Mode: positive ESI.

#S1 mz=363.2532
(108.9896 8)
(128.9533 13)
(149.0231 100) [C8H5O3+]
(220.2585 10)
(229.2196 10)
(248.9561 8)
(307.1007 44)
(331.1833 14)
-> Tentatively Diheptyl phthalate, CCCCCCCOC(=O)c1ccccc1C(=O)OCCCCCCC or a related isomer (C22H34O4, [M+H]+). Class: Benzene and substituted derivatives. Estimated probability 0.66. Retention 277 s.
Chance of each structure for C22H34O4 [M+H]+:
Diheptyl phthalate, CCCCCCCOC(=O)c1ccccc1C(=O)OCCCCCCC: 17%
Diisoheptyl phthalate, CC(C)CCCCOC(=O)c1ccccc1C(=O)OCCCCC(C)C: 6%
not listed: 77%

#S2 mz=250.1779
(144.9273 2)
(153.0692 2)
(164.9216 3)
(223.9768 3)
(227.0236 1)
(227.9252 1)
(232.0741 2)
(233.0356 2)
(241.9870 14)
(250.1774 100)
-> Ion formula C13H25NNaO2+; adduct and structure open. Another ion of the same compound would help confirm this. Retention 309 s.

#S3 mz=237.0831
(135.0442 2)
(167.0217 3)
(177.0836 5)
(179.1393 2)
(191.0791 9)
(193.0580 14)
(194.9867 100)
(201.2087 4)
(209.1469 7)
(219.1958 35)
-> Reads as calcium adduct ion (CaC8H21O3S+). A better scan would help confirm this. Estimated probability 0.91. Retention 358 s.

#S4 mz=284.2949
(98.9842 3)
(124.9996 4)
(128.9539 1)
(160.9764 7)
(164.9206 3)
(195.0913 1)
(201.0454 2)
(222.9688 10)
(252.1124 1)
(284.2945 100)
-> Reads as inorganic or metal-containing ion. Estimated probability 0.80. Retention 289 s.

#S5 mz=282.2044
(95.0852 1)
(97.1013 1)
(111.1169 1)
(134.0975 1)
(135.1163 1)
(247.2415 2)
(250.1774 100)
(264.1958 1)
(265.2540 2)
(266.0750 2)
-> Losses from the precursor: CH4O to 250.1774. Formula candidates: C14H29NNaO3+ (70% of fragment height). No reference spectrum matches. Retention 306 s.

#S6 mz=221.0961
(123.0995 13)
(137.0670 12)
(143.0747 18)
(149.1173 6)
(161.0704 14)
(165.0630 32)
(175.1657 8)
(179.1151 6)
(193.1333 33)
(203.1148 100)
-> Ion formula C16H13O+; adduct and structure open. A better scan would help confirm this. Much of the strong signal is not assigned to this ion. Retention 457 s.

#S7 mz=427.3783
(101.0597 51) [C5H9O2+]
(111.0440 100) [C6H7O2+]
(128.9535 6)
(129.0546 67) [C6H9O3+]
(136.0618 9)
(147.0650 7) [C6H11O4+]
(164.9202 7)
(266.0163 3)
(269.2107 6) [C16H29O3+ (loss of C10H22O)]
(370.8870 3)
-> Likely formula C26H50O4 ([M+H]+, ion C26H51O4+). Class: Fatty Acyls. Estimated probability 0.99. Retention 273 s.
Chance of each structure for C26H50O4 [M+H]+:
bis(8-methylnonyl) hexanedioate, CC(C)CCCCCCCOC(=O)CCCCC(=O)OCCCCCCCC(C)C: 21%
didecyl hexanedioate, CCCCCCCCCCOC(=O)CCCCC(=O)OCCCCCCCCCC: 8%
bis(5-methyl-2-propan-2-ylhexyl) hexanedioate, CC(C)CCC(COC(=O)CCCCC(=O)OCC(CCC(C)C)C(C)C)C(C)C: 3%
not listed: 68%

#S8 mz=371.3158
(101.0597 46) [C5H9O2+]
(111.0441 100) [C6H7O2+]
(116.9678 9)
(128.9532 10)
(129.0547 87) [C6H9O3+]
(147.0654 13) [C6H11O4+]
(195.0354 44)
(250.9539 5)
(268.2639 16)
(285.0087 16)
-> Tentatively Di(2-ethylhexyl) adipate, CCCCC(CC)COC(=O)CCCCC(=O)OCC(CC)CCCC or a related isomer (C22H42O4, [M+H]+). Class: Fatty Acyls. Estimated probability 0.69. Retention 347 s.
Chance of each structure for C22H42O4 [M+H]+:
Di(2-ethylhexyl) adipate, CCCCC(CC)COC(=O)CCCCC(=O)OCC(CC)CCCC: 38%
Dioctyl adipate, CCCCCCCCOC(=O)CCCCC(=O)OCCCCCCCC: 5%
not listed: 57%

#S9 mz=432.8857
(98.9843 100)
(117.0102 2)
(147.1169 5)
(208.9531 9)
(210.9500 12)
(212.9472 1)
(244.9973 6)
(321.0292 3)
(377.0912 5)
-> Reads as inorganic or metal-containing ion. Estimated probability 0.80. Retention 464 s.

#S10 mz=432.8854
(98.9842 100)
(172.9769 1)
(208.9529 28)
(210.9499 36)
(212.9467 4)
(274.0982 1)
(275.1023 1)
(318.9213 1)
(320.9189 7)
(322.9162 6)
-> Reads as inorganic or metal-containing ion. Estimated probability 0.80. Retention 339 s.

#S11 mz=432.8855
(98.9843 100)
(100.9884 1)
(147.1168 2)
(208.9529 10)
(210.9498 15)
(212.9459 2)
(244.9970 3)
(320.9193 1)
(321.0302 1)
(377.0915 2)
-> Reads as inorganic or metal-containing ion. Estimated probability 0.80. Retention 402 s.

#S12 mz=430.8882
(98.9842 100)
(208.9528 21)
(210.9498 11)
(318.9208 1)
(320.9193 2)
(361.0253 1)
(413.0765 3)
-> Reads as inorganic or metal-containing ion. Estimated probability 0.80. Retention 268 s.

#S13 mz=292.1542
(92.8834 2)
(124.0755 100) [C7H10NO+ (loss of C9H12O3)]
(128.9534 15)
(133.0651 5) [C9H9O+ (loss of C7H13NO3)]
(142.0861 8) [C7H12NO2+ (loss of C9H10O2)]
(174.9220 2)
(261.0410 5)
(262.0730 3)
(274.1440 3)
(292.1535 21) [C16H22NO4+ precursor]
-> Ion formula probably C16H22NO4+. Estimated probability 0.60. Retention 271 s.

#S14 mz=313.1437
(91.0543 61) [C7H7+]
(95.0857 37) [C7H11+]
(101.0595 33) [C5H9O2+]
(109.1009 28) [C8H13+]
(111.0441 100) [C6H7O2+]
(129.0544 56) [C6H9O3+ (loss of C13H12O)]
(149.0238 28) [C8H5O3+ (loss of C11H16O)]
(183.1019 41) [C10H15O3+ (loss of C9H6O)]
(202.9215 40)
(271.1664 57)
-> Likely formula C19H20O4 ([M+H]+, ion C19H21O4+). A better scan would help confirm this. Estimated probability 0.80. Retention 385 s.

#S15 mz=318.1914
(98.9844 14)
(104.1209 5)
(111.8685 6)
(113.0597 100) [C6H9O2+]
(119.1420 5)
(149.1581 5)
(188.1656 6)
(226.2164 7)
(283.9393 4)
(300.1988 5)
-> Ion formula probably C15H28NO6+. Estimated probability 0.78. Retention 405 s.

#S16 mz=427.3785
(101.0597 59) [C5H9O2+]
(111.0440 100) [C6H7O2+]
(128.9525 3)
(129.0546 71) [C6H9O3+]
(136.0611 5)
(147.0648 8) [C6H11O4+]
(164.9220 4)
(166.8043 3)
(196.0312 3)
(269.2119 4) [C16H29O3+ (loss of C10H22O)]
-> Likely formula C26H50O4 ([M+H]+, ion C26H51O4+). Class: Fatty Acyls. Estimated probability 0.99. Retention 403 s.
Chance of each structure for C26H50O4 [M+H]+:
bis(8-methylnonyl) hexanedioate, CC(C)CCCCCCCOC(=O)CCCCC(=O)OCCCCCCCC(C)C: 21%
didecyl hexanedioate, CCCCCCCCCCOC(=O)CCCCC(=O)OCCCCCCCCCC: 8%
bis(5-methyl-2-propan-2-ylhexyl) hexanedioate, CC(C)CCC(COC(=O)CCCCC(=O)OCC(CCC(C)C)C(C)C)C(C)C: 3%
not listed: 68%

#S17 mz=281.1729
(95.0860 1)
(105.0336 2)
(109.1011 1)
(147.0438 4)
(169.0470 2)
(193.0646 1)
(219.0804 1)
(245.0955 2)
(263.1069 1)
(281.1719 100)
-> Ion formula probably C14H26NaO4+. This spectrum alone may not be enough to confirm it. Retention 472 s.

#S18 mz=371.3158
(101.0597 39) [C5H9O2+]
(111.0441 100) [C6H7O2+]
(128.9536 14)
(129.0546 85) [C6H9O3+]
(147.0653 15) [C6H11O4+]
(195.0353 12)
(268.2628 13)
(285.0118 6)
(329.0827 7)
(355.0711 6)
-> Ion formula probably C22H43O4+. A better scan would help confirm this. Estimated probability 0.87. Retention 276 s.

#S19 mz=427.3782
(94.0355 3)
(101.0596 72) [C5H9O2+]
(111.0440 100) [C6H7O2+]
(114.9271 3)
(128.9534 4)
(129.0545 49) [C6H9O3+]
(162.1650 3)
(418.0394 3)
-> Likely formula C26H50O4 ([M+H]+, ion C26H51O4+). Class: Fatty Acyls. Estimated probability 0.99. Retention 340 s.
Chance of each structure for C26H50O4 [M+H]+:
bis(8-methylnonyl) hexanedioate, CC(C)CCCCCCCOC(=O)CCCCC(=O)OCCCCCCCC(C)C: 21%
didecyl hexanedioate, CCCCCCCCCCOC(=O)CCCCC(=O)OCCCCCCCCCC: 8%
bis(5-methyl-2-propan-2-ylhexyl) hexanedioate, CC(C)CCC(COC(=O)CCCCC(=O)OCC(CCC(C)C)C(C)C)C(C)C: 3%
not listed: 68%

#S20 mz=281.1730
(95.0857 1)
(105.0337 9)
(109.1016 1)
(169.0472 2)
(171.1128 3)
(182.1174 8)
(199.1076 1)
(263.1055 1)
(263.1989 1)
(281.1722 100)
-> Ion formula probably C14H26NaO4+. This spectrum alone may not be enough to confirm it. Retention 383 s.

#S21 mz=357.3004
(105.0337 7) [C7H5O+]
(115.0389 100) [C5H7O3+]
(125.0925 6)
(193.0053 6)
(244.0599 23)
(271.7717 5)
(287.0063 17)
(295.1730 5)
(316.8554 7)
(354.9409 6)
-> Ion formula probably C21H41O4+. A better scan would help confirm this. Estimated probability 0.80. Retention 331 s.

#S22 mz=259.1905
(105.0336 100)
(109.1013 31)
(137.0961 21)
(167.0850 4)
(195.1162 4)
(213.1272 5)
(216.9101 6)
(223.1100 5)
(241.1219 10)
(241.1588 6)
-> Small ions: 109.1013 C8H13+. Formula candidates: C14H27O4+ (42% of fragment height). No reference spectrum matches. Retention 393 s.

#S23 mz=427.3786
(98.0813 3)
(101.0597 58) [C5H9O2+]
(111.0441 100) [C6H7O2+]
(129.0547 60) [C6H9O3+]
(147.0653 7) [C6H11O4+]
(183.2136 3)
(269.2118 6) [C16H29O3+ (loss of C10H22O)]
(353.7418 3)
(392.2221 3)
(409.2319 7)
-> Likely formula C26H50O4 ([M+H]+, ion C26H51O4+). Class: Fatty Acyls. Estimated probability 0.99. Retention 465 s.
Chance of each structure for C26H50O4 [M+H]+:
bis(8-methylnonyl) hexanedioate, CC(C)CCCCCCCOC(=O)CCCCC(=O)OCCCCCCCC(C)C: 21%
didecyl hexanedioate, CCCCCCCCCCOC(=O)CCCCC(=O)OCCCCCCCCCC: 8%
bis(5-methyl-2-propan-2-ylhexyl) hexanedioate, CC(C)CCC(COC(=O)CCCCC(=O)OCC(CCC(C)C)C(C)C)C(C)C: 3%
not listed: 68%

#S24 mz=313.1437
(91.0543 63) [C7H7+]
(95.0857 37) [C7H11+]
(109.1011 33) [C8H13+]
(111.0440 100) [C6H7O2+]
(129.0548 67) [C6H9O3+ (loss of C13H12O)]
(149.0229 47) [C8H5O3+ (loss of C11H16O)]
(183.1016 43) [C10H15O3+ (loss of C9H6O)]
(202.9214 43)
(255.8889 31)
(271.1675 54)
-> Likely formula C19H20O4 ([M+H]+, ion C19H21O4+). Estimated probability 0.84. Retention 448 s.

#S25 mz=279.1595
(95.0857 21) [C7H11+ (loss of C9H12O4)]
(105.0332 23) [C7H5O+ (loss of C9H18O3)]
(109.1012 18) [C8H13+ (loss of C8H10O4)]
(149.0231 100) [C8H5O3+ (loss of C8H18O)]
(197.1279 31)
(201.0464 15)
(219.0560 15)
(238.9284 22)
(261.1827 13)
(261.2221 19)
-> Likely formula C16H22O4 ([M+H]+, ion C16H23O4+). Class: Benzene and substituted derivatives. Estimated probability 0.79. Retention 417 s.

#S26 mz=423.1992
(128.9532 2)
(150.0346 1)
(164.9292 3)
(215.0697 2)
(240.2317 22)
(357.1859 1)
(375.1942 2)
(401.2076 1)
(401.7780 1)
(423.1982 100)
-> Ion formula probably C20H32NaO8+. Another ion of the same compound would help confirm this. Retention 421 s.

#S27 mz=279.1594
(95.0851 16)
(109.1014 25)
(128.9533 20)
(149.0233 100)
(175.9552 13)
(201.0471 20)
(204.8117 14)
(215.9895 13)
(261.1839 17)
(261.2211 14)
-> Likely formula C16H22O4 ([M+H]+, ion C16H23O4+). Retention 291 s.

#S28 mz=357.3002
(105.0333 13) [C7H5O+]
(115.0389 100) [C5H7O3+]
(128.9536 10)
(136.0759 20)
(287.0046 12)
(295.1855 8)
(315.1479 14)
(316.8553 17)
(326.1259 12)
(357.3053 9)
-> Ion formula probably C21H41O4+. A better scan would help confirm this. Estimated probability 0.85. Retention 432 s.

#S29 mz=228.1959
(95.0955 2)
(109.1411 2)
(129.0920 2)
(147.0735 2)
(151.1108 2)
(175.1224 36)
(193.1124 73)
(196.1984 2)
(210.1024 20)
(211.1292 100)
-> Ion formula C13H26NO2+; adduct and structure open. A better scan would help confirm this. Much of the strong signal is not assigned to this ion. Retention 297 s.

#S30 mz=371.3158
(101.0598 48) [C5H9O2+]
(111.0442 94) [C6H7O2+]
(116.9679 20)
(129.0547 100) [C6H9O3+]
(147.0651 26) [C6H11O4+]
(195.0358 100)
(268.2631 21)
(269.1299 36)
(285.0110 11)
(361.9639 10)
-> Tentatively Di(2-ethylhexyl) adipate, CCCCC(CC)COC(=O)CCCCC(=O)OCC(CC)CCCC or a related isomer (C22H42O4, [M+H]+). Class: Fatty Acyls. Estimated probability 0.69. Retention 418 s.
Chance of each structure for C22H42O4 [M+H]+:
Di(2-ethylhexyl) adipate, CCCCC(CC)COC(=O)CCCCC(=O)OCC(CC)CCCC: 38%
Dioctyl adipate, CCCCCCCCOC(=O)CCCCC(=O)OCCCCCCCC: 5%
not listed: 57%

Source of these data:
Organism: Homo sapiens
Acquired on: LTQ Orbitrap Velos
Extract: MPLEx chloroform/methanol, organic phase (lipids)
Strain: Calu-3
Time: 7 h
Material: cultured lung cells, lipid extract
Method: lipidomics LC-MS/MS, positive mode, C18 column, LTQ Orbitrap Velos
Treatment: mock infection
Data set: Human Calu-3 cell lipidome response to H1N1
Keywords: omics, lipidomics, H7N9
